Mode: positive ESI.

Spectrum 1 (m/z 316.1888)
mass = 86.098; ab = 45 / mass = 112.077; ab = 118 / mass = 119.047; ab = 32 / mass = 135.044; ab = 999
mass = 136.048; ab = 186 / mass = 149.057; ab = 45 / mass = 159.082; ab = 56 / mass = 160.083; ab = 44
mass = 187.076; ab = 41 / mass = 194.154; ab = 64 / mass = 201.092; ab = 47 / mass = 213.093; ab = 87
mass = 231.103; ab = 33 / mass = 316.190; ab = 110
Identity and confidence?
Best ion formula, uncertain: C19H26NO3+. A better scan would help confirm this. Estimated probability 0.81. RT 7.1 min.
Peak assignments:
  m/z 135.044 C8H7O2+
  m/z 187.076 C12H11O2+
  m/z 194.154 C12H20NO+
  m/z 316.190 C19H26NO3+ precursor

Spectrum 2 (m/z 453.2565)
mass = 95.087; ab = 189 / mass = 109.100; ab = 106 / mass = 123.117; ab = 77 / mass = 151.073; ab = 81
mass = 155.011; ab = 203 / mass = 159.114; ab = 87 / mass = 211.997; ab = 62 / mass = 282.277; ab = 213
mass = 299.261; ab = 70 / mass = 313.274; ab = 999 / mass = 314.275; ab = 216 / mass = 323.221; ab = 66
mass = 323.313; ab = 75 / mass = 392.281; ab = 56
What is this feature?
C21H42O8P+; most likely C21H41O8P as [M+H]+. No structure assigned. Class: Glycerophospholipids. A better scan would help confirm this. Estimated probability 0.74. RT 7.0 min.
Peak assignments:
  m/z 123.117 C9H15+
  m/z 155.011 C3H8O5P+
  m/z 313.274 C19H37O3+
  m/z 323.221 C19H31O4+

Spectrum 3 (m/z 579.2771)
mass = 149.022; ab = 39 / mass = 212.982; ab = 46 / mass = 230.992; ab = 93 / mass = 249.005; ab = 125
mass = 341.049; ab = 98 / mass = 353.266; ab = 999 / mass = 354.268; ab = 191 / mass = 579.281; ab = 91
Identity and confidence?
Likely the lipid SQMG 16:0 (C25H48O11S, [M+Na]+). Estimated probability 0.89. RT 7.2 min.
Peak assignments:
  m/z 341.049 C9H18NaO10S+
  m/z 353.266 C19H38NaO4+
  m/z 579.281 C25H48NaO11S+ precursor

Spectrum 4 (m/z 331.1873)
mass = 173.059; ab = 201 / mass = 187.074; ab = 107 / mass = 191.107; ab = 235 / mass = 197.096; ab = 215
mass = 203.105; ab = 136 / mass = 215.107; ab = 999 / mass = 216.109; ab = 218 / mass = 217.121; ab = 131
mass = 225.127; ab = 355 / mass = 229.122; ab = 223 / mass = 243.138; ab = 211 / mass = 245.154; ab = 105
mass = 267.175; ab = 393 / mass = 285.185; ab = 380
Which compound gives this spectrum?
Tentatively CC(C)c1cc(O)c2c(c1O)C1CC3C(C)(C)CCCC23C(=O)O1 or a related isomer (C20H26O4, [M+H]+). Class: Prenol lipids. Estimated probability 0.51. RT 6.9 min.
Candidates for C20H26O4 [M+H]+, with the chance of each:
  Carnosol, CC(C)c1cc2c(c(O)c1O)C13CCCC(C)(C)C1CC2OC3=O 0.30
  CC(C)c1cc2c(c(O)c1O)C1C3CCC(C)(C)C1CC2OC3=O 0.05
  CC(C)c1cc(O)c2c(c1O)C1CC3C(C)(C)CCCC23C(=O)O1 0.04
  CC(C)C1=CC(=O)C2=C(CCC3C(C)(C)CCCC23C(=O)O)C1=O 0.03
  something else 0.58
Peak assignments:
  m/z 173.059 C11H9O2+
  m/z 191.107 C12H15O2+
  m/z 197.096 C14H13O+
  m/z 203.105 C13H15O2+
  m/z 215.107 C14H15O2+
  m/z 217.121 C14H17O2+
  m/z 225.127 C16H17O+
  m/z 229.122 C15H17O2+
  m/z 243.138 C16H19O2+
  m/z 245.154 C16H21O2+
  m/z 285.185 C19H25O2+

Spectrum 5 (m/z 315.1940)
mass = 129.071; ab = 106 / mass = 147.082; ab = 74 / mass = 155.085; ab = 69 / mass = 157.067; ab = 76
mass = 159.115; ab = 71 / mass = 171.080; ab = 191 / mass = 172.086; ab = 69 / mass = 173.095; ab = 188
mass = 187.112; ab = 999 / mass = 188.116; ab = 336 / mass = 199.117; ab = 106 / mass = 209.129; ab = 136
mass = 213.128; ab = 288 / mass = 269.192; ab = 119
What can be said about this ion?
Best ion formula, uncertain: C20H27O3+. The call may need more than this one scan. Estimated probability 0.60. RT 7.2 min.
Candidates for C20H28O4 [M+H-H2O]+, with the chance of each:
  CC(C)(O)c1ccc2c(c1)C(O)CC1C(C)(C(=O)O)CCCC21C 0.31
  CC(C)(O)c1ccc2c(c1)CCC1C(C)(C(=O)O)CCC(O)C21C 0.05
  something else 0.64
Peak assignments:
  m/z 155.085 C12H11+
  m/z 171.080 C12H11O+
  m/z 173.095 C12H13O+
  m/z 187.112 C13H15O+

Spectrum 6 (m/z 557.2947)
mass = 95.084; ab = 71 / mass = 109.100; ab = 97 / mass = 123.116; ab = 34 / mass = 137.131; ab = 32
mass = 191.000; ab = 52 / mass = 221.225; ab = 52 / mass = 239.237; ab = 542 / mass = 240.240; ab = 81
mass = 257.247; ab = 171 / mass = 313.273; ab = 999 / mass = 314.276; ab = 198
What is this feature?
A weak lead: SQMG 16:0, C25H48O11S, [M+H]+. Estimated probability 0.66. RT 7.2 min.
Peak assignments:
  m/z 109.100 C8H13+
  m/z 191.000 C6H7O5S+
  m/z 239.237 C16H31O+
  m/z 257.247 C16H33O2+
  m/z 313.273 C19H37O3+

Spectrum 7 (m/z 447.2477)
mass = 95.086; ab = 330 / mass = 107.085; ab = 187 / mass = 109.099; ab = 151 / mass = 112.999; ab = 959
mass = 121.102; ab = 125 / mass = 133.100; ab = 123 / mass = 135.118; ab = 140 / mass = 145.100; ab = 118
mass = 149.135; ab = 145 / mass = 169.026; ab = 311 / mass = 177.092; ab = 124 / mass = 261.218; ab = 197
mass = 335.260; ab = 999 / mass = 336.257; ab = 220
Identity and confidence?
Best ion formula, uncertain: C22H40O7P+. This ion alone may not settle the call. RT 7.3 min.

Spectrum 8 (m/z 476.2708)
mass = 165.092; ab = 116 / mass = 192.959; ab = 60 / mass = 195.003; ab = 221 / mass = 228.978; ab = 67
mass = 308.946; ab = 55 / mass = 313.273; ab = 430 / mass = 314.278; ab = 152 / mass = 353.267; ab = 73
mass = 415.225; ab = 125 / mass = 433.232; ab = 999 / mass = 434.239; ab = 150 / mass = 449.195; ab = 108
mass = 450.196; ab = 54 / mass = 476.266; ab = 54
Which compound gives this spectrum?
A weak lead: LPE 16:0, C21H44NO7P, [M+Na]+. A better scan would help confirm this. Estimated probability 0.54. RT 7.1 min.
Peak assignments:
  m/z 195.003 C3H9NaO6P+
  m/z 313.273 C19H37O3+
  m/z 433.232 C19H39NaO7P+

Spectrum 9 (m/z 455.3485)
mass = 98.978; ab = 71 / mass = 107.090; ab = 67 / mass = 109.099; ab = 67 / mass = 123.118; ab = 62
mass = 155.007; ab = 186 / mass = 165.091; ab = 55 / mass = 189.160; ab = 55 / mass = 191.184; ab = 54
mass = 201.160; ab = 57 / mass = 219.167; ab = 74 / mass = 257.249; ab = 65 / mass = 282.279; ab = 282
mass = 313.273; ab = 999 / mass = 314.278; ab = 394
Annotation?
Best ion formula, uncertain: C30H47O3+. A better scan would help confirm this. Estimated probability 0.83. RT 7.2 min.
Candidates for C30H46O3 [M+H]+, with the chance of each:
  Seocalcitol, C=C1C(=CC=C2CCCC3(C)C2CCC3C(C)C=CC=CC(O)(CC)CC)CC(O)CC1O 0.17
  C=CCCCCCCCCC(=O)OC1CCC2(C)C(=CCC3C4CCC(=O)C4(C)CCC32)C1 0.05
  something else 0.78
Peak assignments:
  m/z 123.118 C9H15+
  m/z 165.091 C10H13O2+
  m/z 313.273 C19H37O3+

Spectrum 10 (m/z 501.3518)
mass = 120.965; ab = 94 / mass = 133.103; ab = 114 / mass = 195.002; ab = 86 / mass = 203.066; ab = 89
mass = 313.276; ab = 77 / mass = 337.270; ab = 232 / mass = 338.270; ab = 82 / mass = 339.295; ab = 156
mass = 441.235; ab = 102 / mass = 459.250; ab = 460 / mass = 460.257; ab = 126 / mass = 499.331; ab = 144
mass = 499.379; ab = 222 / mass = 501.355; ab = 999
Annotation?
Best ion formula, uncertain: C29H50NaO5+. This ion alone may not settle the call. RT 7.4 min.

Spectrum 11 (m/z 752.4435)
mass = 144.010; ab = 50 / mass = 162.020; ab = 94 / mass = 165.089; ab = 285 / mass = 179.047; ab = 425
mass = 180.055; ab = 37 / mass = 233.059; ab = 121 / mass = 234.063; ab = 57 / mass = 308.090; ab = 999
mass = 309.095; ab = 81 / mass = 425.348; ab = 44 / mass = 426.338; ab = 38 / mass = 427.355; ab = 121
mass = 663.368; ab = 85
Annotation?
C39H66N3O9S+; most likely C39H65N3O9S as [M+H]+. No structure assigned. Estimated probability 0.80. RT 7.4 min.
Peak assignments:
  m/z 165.089 C8H11N3O+•
  m/z 427.355 C29H47O2+

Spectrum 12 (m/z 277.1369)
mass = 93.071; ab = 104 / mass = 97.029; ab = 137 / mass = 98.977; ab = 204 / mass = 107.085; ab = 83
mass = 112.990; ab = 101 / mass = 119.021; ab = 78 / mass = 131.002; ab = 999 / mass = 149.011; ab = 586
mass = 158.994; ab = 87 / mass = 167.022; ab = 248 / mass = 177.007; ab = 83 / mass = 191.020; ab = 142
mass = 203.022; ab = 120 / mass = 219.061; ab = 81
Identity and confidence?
Probably not a sample metabolite as such: calcium adduct ion, CaC11H27NO2S+. Estimated probability 0.58. RT 6.8 min.

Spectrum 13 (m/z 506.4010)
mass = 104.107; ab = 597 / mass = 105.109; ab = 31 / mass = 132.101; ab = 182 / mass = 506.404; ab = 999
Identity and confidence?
Small ions: 104.107 C5H14NO+. Candidate ion formulas, none certain: C27H56NO7+ (72% of fragment height). RT 7.3 min.

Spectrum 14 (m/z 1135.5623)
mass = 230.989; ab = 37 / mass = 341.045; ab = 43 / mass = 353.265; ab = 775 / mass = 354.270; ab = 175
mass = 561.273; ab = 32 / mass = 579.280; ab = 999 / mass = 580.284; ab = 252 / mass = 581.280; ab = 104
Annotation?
Best ion formula, uncertain: C50H96NaO22S2+. Much of the strong signal is not assigned to this ion. RT 7.3 min.

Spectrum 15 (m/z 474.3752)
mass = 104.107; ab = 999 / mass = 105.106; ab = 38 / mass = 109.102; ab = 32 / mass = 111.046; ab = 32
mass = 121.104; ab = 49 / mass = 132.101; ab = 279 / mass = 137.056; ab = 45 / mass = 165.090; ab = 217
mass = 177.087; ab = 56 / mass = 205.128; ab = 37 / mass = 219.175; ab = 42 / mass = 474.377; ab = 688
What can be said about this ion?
Best ion formula, uncertain: C26H52NO6+. A better scan would help confirm this. Estimated probability 0.82. RT 7.4 min.
Peak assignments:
  m/z 104.107 C5H14NO+
  m/z 132.101 C6H14NO2+
  m/z 165.090 C10H13O2+
  m/z 219.175 C15H23O+
  m/z 474.377 C26H52NO6+ precursor

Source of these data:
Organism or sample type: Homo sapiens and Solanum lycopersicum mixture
Acquired on: maXis
Sample metadata: serum percent: 0; material: mixture of human serum (NIST SRM 1950), human fecal extracts and tomato seedling extract; extract: 70/30 methanol/water, SPE Oasis HLB
Project: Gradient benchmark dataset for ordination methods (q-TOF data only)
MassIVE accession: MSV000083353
